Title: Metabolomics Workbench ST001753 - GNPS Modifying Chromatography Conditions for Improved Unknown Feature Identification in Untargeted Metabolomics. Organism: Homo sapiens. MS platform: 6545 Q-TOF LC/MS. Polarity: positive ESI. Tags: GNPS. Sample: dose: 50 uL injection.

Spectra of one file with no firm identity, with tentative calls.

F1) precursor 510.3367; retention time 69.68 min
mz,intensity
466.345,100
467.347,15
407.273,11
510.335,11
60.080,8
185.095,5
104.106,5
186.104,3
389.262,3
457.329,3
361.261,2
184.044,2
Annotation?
Mass differences fit CO2 to 466.345. Small ions: 60.080 C3H10N+.

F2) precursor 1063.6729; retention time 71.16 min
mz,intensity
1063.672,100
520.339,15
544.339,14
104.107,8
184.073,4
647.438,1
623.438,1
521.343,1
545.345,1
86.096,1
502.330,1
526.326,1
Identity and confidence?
Small ions: 104.107 C5H14NO+, 86.096 C5H12N+.

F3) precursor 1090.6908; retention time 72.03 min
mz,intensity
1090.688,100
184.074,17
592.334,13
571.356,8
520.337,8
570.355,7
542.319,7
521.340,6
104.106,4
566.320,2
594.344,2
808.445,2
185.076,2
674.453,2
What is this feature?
Small ions: 104.106 C5H14NO+.

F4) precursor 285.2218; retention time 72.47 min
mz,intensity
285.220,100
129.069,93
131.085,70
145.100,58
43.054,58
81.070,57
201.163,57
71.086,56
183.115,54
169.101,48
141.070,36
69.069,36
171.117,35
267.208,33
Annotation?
The ion is C20H29O+.
Assigned peaks: 285.220 = precursor; 201.163 = C15H21+ loss of C5H8O; 171.117 = C13H15+; 169.101 = C13H13+; 141.070 = C11H9+; 131.085 = C10H11+; 81.070 = C6H9+; 71.086 = C5H11+; 69.069 = C5H9+; 43.054 = C3H7+

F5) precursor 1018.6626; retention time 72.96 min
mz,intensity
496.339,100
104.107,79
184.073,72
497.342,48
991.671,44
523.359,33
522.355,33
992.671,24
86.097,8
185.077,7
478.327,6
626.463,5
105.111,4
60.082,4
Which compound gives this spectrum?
Small ions: 104.107 C5H14NO+, 86.097 C5H12N+.

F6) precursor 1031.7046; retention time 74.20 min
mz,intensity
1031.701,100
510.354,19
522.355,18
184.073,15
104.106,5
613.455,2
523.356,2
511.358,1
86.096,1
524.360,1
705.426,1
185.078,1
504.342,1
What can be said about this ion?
Small ions: 104.106 C5H14NO+, 86.096 C5H12N+.

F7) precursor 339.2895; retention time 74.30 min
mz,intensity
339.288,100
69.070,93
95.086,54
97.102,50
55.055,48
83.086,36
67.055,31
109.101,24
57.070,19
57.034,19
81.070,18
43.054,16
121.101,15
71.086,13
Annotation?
Likely formula C21H40O4 ([M+H-H2O]+, ion C21H39O3+). Class: Glycerolipids.
Assigned peaks: 339.288 = precursor; 121.101 = C9H13+; 109.101 = C8H13+; 97.102 = C7H13+; 95.086 = C7H11+; 83.086 = C6H11+; 81.070 = C6H9+; 71.086 = C5H11+; 69.070 = C5H9+; 67.055 = C5H7+; 57.070 = C4H9+; 57.034 = C3H5O+; 55.055 = C4H7+; 43.054 = C3H7+

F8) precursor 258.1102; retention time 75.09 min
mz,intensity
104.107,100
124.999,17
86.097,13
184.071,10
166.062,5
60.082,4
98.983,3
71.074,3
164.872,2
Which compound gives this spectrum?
Tentative composition C8H21NO6P+. The call may need more than this one scan.
Assigned peaks: 166.062 = C5H13NO3P+ loss of C3H8O3; 104.107 = C5H14NO+; 86.097 = C5H12N+

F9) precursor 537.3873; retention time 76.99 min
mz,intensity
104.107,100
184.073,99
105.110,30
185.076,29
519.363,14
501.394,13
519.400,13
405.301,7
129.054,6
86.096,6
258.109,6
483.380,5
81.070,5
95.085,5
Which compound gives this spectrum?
Small ions: 104.107 C5H14NO+, 86.096 C5H12N+, 81.070 C6H9+.

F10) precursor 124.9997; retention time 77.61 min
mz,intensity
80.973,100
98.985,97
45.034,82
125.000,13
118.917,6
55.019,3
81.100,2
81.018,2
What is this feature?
Likely formula C2H5O4P ([M+H]+, ion C2H6O4P+).
Assigned peaks: 125.000 = precursor; 98.985 = H4O4P+ loss of C2H2; 80.973 = H2O3P+ loss of C2H4O; 45.034 = C2H5O+ loss of HPO3
Possible structures (probability): O=P1(O)OCCO1 as [M+H]+: 39%; 2-Hydroxyethyl phosphate, O=P(O)(O)OCCO as [M+H-H2O]+: 8%; other: 53%

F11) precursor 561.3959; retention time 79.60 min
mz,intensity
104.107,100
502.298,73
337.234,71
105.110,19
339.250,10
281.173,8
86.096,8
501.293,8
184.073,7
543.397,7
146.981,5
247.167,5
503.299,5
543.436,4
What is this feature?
Small ions: 104.107 C5H14NO+, 86.096 C5H12N+.

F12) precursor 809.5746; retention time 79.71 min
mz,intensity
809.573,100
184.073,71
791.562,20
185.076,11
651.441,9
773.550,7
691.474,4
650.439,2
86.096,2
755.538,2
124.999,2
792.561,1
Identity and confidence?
Likely formula C42H82NO11P ([M+H]+, ion C42H83NO11P+). Class: Glycerophospholipids. What was isolated is the M+1 isotope of that ion.

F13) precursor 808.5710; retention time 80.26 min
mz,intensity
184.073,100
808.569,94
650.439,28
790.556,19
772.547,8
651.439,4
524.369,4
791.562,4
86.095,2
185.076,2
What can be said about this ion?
Likely formula C42H82NO11P ([M+H]+, ion C42H83NO11P+). Class: Glycerophospholipids.
Assigned peaks: 808.569 = precursor; 790.556 = C42H81NO10P+ loss of H2O; 772.547 = C42H79NO9P+ loss of 2 H2O; 650.439 = C33H65NO9P+; 184.073 = C5H15NO4P+
Possible structures for C42H82NO11P [M+H]+ (probability): CCCCCCCCCCCCCCCC(=O)OCC(COP(=O)([O-])OCC[N+](C)(C)C)OC(=O)CCCCCCCC1OOC(CCCCCCCC)O1: 44%; other: 56%

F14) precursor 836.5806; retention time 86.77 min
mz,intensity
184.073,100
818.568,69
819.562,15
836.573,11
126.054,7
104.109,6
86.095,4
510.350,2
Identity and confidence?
Tentative composition C47H83NO9P+.
Assigned peaks: 836.573 = precursor; 818.568 = C47H81NO8P+ loss of H2O; 184.073 = C5H15NO4P+

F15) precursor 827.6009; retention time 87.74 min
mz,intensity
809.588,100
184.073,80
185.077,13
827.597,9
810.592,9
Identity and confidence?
Tentative composition C46H85NO9P+. What was isolated is the M+1 isotope of that ion.

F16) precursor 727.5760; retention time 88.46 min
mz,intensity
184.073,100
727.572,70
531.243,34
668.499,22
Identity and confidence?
Likely formula C41H79N2O6P ([M+H]+, ion C41H80N2O6P+). Class: Sphingolipids.
Assigned peaks: 727.572 = precursor; 668.499 = C38H71NO6P+ loss of C3H9N; 184.073 = C5H15NO4P+

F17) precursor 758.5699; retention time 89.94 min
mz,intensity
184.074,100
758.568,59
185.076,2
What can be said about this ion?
Likely the lipid PC 34:2 (C42H80NO8P, [M+H]+).
Assigned peaks: 758.568 = precursor; 184.074 = C5H15NO4P+

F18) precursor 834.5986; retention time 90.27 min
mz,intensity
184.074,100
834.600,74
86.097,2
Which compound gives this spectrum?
Likely formula C48H84NO8P ([M+H]+, ion C48H85NO8P+).
Assigned peaks: 834.600 = precursor; 184.074 = C5H15NO4P+

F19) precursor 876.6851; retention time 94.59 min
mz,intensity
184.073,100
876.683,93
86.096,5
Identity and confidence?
Likely formula C52H94NO7P ([M+H]+, ion C52H95NO7P+). Class: Glycerophospholipids.
Assigned peaks: 876.683 = precursor; 184.073 = C5H15NO4P+; 86.096 = C5H12N+

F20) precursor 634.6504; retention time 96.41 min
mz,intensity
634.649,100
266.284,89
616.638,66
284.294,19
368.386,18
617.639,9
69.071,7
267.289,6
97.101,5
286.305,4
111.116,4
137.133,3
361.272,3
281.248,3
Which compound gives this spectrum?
The ion is C42H84NO2+.
Assigned peaks: 634.649 = precursor; 616.638 = C42H82NO+ loss of H2O; 284.294 = C18H38NO+; 266.284 = C18H36N+; 111.116 = C8H15+; 97.101 = C7H13+; 69.071 = C5H9+
Possible structures for C42H83NO2 [M+H]+ (probability): N-[(E,2S,3R)-3-hydroxyoctadec-4-en-2-yl]tetracosanamide, CCCCCCCCCCCCCC=CC(O)C(C)NC(=O)CCCCCCCCCCCCCCCCCCCCCCC: 30%; other: 70%

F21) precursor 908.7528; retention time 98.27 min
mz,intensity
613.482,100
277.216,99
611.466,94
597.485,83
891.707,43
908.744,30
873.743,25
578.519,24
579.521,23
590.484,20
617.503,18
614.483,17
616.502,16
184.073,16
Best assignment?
No annotation.

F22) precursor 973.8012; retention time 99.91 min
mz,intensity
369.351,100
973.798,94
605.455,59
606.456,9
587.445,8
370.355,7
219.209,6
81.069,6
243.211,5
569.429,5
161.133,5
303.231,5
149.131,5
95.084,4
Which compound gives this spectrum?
Small ions: 161.133 C12H17+, 81.069 C6H9+.

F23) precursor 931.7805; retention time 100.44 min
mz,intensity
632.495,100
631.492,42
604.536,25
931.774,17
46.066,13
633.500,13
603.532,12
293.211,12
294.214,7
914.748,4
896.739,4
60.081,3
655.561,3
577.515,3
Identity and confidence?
The ion is C57H104NO8+. What was isolated is the M+1 isotope of that ion.

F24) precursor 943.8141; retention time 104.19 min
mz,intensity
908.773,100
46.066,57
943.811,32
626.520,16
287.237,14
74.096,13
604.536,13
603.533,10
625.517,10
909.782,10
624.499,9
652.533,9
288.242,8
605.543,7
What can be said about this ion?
Mass differences fit H2O + NH3 to 908.773. Small ions: 74.096 C4H12N+, 46.066 C2H8N+.

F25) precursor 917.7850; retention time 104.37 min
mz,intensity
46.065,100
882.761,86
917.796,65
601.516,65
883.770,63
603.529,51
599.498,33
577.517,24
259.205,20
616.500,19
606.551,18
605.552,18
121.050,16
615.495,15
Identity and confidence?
Small ions: 121.050 C4H9O4+, 46.065 C2H8N+.

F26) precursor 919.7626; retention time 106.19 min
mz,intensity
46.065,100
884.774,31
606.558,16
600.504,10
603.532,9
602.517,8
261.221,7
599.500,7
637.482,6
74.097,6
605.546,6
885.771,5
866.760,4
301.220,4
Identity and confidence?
Small ions: 74.097 C4H12N+, 46.065 C2H8N+.

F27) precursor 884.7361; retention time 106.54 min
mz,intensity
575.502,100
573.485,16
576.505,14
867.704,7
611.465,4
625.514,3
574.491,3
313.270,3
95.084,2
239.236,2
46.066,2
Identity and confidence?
Tentative composition C55H98NO7+.
Assigned peaks: 867.704 = C55H95O7+ loss of NH3; 611.465 = C39H63O5+; 575.502 = C37H67O4+; 573.485 = C37H65O4+

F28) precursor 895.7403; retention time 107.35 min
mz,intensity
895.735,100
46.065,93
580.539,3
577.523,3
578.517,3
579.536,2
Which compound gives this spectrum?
Tentative composition C55H100NaO7+. Another ion of the same compound would help confirm this.

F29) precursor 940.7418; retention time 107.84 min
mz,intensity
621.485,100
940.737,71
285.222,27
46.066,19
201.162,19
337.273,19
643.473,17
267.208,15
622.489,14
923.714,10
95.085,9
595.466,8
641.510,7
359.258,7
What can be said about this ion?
The ion is C61H98NO6+. Class: Glycerolipids. This scan alone may not settle the call.
Assigned peaks: 940.737 = precursor; 923.714 = C61H95O6+ loss of NH3; 643.473 = C43H63O4+; 621.485 = C41H65O4+; 359.258 = C23H35O3+; 337.273 = C21H37O3+; 285.222 = C20H29O+; 95.085 = C7H11+
